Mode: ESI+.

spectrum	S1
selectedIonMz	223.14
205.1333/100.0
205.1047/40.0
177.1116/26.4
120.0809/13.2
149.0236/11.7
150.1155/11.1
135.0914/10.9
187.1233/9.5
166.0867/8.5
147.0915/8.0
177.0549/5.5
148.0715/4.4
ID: Unassigned. Eluted at 150 s.

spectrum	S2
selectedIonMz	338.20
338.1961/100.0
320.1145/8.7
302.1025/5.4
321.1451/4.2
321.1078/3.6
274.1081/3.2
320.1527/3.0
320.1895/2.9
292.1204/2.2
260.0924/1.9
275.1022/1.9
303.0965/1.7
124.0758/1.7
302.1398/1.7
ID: Likely iron adduct ion: FeC15H35N2ONa+. Eluted at 155 s.

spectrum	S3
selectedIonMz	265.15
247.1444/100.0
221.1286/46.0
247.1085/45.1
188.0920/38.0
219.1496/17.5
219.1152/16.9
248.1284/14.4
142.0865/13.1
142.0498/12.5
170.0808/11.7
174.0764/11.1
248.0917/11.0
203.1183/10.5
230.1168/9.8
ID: Unknown. Eluted at 155 s.

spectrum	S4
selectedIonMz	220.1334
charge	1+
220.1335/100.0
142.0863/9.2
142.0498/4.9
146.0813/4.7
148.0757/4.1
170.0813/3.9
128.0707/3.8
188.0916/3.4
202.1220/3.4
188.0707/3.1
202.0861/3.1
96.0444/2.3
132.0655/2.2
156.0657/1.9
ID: Small ions: 142.0863 C7H12NO2+, 128.0707 C6H10NO2+, 96.0444 C5H6NO+. Eluted at 155 s.

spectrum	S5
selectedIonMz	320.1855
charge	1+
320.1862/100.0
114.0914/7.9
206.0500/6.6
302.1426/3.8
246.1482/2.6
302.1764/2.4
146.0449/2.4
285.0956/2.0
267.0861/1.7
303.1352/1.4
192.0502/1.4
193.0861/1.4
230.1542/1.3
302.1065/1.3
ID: Small ions: 146.0449 C5H8NO4+, 114.0914 C6H12NO+. Eluted at 157 s.

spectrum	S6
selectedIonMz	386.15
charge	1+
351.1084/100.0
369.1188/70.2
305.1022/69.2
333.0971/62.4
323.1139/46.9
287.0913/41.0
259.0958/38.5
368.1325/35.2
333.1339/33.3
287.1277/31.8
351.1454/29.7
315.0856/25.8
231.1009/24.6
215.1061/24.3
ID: Likely calcium adduct ion: CaC16H28NO7+. Eluted at 157 s.

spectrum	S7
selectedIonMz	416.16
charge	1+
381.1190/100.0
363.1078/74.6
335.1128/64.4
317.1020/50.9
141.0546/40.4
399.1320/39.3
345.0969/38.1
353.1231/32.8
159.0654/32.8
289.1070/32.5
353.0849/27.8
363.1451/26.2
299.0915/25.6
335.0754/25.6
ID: Small ions: 159.0654 C7H11O4+, 141.0546 C7H9O3+. Eluted at 158 s.

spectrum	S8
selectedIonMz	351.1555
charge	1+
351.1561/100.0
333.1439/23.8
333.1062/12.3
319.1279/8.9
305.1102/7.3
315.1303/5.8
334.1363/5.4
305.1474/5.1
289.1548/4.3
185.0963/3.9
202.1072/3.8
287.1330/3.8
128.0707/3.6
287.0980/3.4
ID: Small ions: 128.0707 C6H10NO2+. Eluted at 159 s.

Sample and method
Source given for the study: environmental samples
Instrument: Q Exactive
This injection: setting: coral reef, Moorea; material: reef seawater dissolved organic matter (PPL extract); extract: solid-phase extraction (PPL)
Data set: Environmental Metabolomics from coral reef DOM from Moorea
Tags: DOM, Coral Reef, Moorea, Diossolved Organic Matter, Environmental Metabolomics
